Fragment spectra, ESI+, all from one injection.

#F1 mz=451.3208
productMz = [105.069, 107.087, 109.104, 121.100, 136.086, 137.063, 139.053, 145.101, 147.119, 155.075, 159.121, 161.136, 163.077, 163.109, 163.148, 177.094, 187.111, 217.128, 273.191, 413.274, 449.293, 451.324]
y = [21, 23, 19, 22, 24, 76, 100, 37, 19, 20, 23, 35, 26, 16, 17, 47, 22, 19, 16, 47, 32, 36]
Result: Tentative composition C30H43O3+. Some main peaks are unassigned, so the spectrum may be mixed. RT = 495 s

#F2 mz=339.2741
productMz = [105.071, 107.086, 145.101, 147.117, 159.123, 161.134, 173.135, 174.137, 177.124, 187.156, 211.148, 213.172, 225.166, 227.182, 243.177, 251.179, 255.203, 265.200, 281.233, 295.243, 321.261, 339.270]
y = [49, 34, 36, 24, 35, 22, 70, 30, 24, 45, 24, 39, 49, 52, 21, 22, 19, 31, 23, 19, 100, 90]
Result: Neutral losses: H2O to 321.261. Small ions: 159.123 C6H15N4O+, 145.101 C11H13+, 107.086 C8H11+. No confident formula. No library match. RT = 502 s

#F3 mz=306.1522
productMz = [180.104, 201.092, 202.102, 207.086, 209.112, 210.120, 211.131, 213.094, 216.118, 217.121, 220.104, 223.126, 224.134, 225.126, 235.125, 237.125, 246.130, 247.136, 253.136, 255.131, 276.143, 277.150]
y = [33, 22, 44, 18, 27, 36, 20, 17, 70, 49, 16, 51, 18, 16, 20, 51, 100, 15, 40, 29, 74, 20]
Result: Neutral losses: CH2O to 276.143, C2H4O2 to 246.130. Tentative formulas, best first: C17H24NO2S+ (score 0.31, explains 56%). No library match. RT = 516 s

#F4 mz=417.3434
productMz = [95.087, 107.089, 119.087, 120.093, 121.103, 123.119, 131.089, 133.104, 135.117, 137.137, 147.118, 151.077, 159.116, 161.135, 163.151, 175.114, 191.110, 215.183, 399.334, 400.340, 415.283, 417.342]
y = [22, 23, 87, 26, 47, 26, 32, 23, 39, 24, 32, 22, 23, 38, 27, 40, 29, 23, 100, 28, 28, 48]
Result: Tentative composition C26H45N2O2+. This scan alone may not settle the call. Some main peaks are unassigned, so the spectrum may be mixed. RT = 525 s

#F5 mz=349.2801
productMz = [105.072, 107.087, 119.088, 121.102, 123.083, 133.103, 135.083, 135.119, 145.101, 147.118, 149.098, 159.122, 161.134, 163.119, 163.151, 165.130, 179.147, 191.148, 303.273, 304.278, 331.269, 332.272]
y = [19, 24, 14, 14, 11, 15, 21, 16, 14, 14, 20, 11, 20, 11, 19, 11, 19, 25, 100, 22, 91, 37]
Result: Neutral losses: H2O to 331.269, CH2O2 to 303.273. Small ions: 145.101 C11H13+. No confident formula. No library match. RT = 525 s

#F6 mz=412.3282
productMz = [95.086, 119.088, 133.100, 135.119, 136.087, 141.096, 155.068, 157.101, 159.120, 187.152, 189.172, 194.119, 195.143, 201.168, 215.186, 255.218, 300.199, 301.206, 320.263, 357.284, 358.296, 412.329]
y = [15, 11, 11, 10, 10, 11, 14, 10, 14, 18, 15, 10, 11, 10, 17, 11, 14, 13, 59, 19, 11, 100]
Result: Neutral losses: 3 H2O to 358.296. Small ions: 157.101 C12H13+, 95.086 C7H11+. No confident formula. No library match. RT = 529 s

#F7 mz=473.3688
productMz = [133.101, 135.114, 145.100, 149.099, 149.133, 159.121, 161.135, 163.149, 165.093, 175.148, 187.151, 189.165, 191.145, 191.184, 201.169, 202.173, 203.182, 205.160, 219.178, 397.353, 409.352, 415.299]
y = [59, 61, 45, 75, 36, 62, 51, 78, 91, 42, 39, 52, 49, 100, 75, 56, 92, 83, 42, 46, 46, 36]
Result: Neutral losses: CH2O2 + H2O to 409.352. Small ions: 163.149 C12H19+, 149.133 C11H17+, 133.101 C10H13+. No confident formula. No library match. RT = 532 s

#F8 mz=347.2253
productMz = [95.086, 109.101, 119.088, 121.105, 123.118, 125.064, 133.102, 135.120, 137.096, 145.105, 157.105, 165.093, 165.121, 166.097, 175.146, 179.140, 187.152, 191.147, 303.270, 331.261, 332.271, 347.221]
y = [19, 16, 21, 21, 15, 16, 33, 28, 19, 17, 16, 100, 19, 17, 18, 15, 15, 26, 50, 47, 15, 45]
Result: Small ions: 109.101 C8H13+, 95.086 C7H11+. No confident formula. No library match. RT = 541 s

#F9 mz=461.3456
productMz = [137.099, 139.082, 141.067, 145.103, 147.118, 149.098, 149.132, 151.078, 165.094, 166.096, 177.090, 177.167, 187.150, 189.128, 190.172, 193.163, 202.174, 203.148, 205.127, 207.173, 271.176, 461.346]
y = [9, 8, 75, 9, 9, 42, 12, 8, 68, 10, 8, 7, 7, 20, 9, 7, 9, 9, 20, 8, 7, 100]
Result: Tentative composition C24H46N4NaO3+. This ion alone may not settle the call. RT = 543 s

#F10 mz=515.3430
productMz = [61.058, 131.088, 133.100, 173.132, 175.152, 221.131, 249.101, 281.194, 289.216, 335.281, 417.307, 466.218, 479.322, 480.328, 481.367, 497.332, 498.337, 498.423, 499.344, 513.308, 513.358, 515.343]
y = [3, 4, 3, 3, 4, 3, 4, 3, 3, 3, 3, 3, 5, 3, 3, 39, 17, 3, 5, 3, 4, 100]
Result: Neutral losses: H2O to 497.332, 2 H2O to 479.322. Small ions: 173.132 C13H17+. No confident formula. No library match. RT = 560 s

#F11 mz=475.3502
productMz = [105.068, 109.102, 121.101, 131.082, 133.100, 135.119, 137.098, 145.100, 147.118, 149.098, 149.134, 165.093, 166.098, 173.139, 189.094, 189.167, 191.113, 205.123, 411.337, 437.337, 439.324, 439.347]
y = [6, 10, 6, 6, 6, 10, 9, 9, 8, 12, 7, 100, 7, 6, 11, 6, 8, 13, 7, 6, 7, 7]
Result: Small ions: 121.101 C9H13+, 109.102 C8H13+. No confident formula. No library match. RT = 561 s

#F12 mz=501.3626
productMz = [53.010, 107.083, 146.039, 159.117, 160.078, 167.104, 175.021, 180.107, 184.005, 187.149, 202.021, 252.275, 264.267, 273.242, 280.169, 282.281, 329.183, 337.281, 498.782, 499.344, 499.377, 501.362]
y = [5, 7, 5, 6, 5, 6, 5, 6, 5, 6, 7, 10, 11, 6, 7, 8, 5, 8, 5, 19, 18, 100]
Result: Small ions: 159.117 C12H15+. No confident formula. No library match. RT = 563 s

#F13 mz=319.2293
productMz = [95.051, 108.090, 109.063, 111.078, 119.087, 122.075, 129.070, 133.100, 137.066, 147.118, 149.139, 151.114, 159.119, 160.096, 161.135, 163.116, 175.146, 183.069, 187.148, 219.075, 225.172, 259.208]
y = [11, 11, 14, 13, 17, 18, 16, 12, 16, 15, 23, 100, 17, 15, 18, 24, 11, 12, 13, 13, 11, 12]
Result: Neutral losses: C2H4O2 to 259.208. Small ions: 149.139 C5H17N4O+, 147.118 C11H15+, 129.070 C10H9+. No confident formula. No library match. RT = 564 s

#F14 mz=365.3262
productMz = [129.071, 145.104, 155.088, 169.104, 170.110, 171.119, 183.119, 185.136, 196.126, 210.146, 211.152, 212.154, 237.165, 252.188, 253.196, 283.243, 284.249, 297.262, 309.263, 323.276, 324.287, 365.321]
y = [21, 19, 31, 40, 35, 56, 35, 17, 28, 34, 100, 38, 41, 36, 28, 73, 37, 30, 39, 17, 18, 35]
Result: Neutral losses: C4H8 to 309.263, C5H8 to 297.262. No confident formula. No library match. RT = 565 s

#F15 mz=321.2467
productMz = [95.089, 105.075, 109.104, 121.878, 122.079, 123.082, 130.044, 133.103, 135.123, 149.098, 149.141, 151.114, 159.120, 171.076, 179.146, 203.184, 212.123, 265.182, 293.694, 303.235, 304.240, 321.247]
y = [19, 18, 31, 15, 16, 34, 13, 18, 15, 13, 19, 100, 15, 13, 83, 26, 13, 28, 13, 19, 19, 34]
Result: Neutral losses: H2O to 303.235, C4H8 to 265.182. No confident formula. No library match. RT = 567 s

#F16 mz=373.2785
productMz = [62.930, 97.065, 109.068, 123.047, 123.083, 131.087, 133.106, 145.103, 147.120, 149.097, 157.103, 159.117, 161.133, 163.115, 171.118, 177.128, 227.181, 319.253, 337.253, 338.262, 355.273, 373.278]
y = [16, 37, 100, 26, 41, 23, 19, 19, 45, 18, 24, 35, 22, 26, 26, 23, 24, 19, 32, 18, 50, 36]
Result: Small ions: 161.133 C12H17+, 159.117 C12H15+. No confident formula. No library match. RT = 571 s

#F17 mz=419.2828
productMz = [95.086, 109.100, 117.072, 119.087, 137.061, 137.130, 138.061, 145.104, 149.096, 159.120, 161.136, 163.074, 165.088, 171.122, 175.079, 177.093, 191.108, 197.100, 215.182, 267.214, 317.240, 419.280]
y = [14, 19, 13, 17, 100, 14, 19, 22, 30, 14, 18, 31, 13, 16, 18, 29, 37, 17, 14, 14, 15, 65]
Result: Tentative composition C25H39O5+. This scan alone may not settle the call. Some main peaks are unassigned, so the spectrum may be mixed. RT = 573 s

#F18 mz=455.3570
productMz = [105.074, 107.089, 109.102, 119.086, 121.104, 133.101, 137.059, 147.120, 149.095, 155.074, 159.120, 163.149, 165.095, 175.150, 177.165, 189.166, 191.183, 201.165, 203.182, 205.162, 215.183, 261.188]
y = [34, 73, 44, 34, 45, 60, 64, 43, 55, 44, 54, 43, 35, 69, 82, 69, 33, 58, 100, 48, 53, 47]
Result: Small ions: 133.101 C10H13+, 119.086 C9H11+, 109.102 C8H13+. No confident formula. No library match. RT = 578 s

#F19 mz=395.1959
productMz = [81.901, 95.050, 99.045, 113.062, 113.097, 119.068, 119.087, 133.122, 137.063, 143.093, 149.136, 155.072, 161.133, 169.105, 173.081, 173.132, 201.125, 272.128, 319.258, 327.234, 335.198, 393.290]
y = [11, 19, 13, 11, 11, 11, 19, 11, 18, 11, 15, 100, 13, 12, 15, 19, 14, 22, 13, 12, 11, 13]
ann = ["", "C6H7O+", "C5H7O2+", "", "", "", "", "C7H17O2+", "", "", "", "", "C12H17+", "", "C8H13O4+", "C13H17+", "C14H17O+", "C16H18NO3+", "", "", "", ""]
Result: Tentative composition C23H27N2O4+. RT = 586 s

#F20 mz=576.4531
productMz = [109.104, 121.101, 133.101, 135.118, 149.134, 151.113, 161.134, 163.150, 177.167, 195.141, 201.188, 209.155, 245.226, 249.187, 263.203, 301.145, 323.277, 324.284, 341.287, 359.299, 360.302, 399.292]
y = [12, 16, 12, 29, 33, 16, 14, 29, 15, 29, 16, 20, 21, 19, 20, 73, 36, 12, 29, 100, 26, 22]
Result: Small ions: 133.101 C10H13+, 121.101 C9H13+. No confident formula. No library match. RT = 601 s

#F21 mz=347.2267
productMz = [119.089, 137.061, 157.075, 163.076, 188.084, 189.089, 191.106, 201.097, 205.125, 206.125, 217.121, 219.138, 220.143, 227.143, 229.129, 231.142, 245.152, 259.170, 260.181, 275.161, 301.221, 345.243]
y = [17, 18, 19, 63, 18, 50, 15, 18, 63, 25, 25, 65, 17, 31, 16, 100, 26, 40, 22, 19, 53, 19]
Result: Neutral losses: CH2O2 to 301.221. Small ions: 157.075 C10H9N2+. No confident formula. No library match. RT = 602 s

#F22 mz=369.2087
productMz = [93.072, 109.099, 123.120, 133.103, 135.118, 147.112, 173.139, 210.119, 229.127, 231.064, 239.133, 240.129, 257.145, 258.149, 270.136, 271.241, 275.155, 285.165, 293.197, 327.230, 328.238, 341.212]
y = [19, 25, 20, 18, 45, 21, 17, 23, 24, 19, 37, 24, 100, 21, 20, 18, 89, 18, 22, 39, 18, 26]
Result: Neutral losses: CO to 341.212. Small ions: 147.112 C6H15N2O2+. No confident formula. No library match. RT = 604 s

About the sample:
The study covers: Homo sapiens, Rattus norvegicus
Instrument: maXis
Preparation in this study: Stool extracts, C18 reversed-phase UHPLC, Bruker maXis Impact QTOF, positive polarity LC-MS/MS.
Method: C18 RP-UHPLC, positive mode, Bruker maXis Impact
Material: stool
Title: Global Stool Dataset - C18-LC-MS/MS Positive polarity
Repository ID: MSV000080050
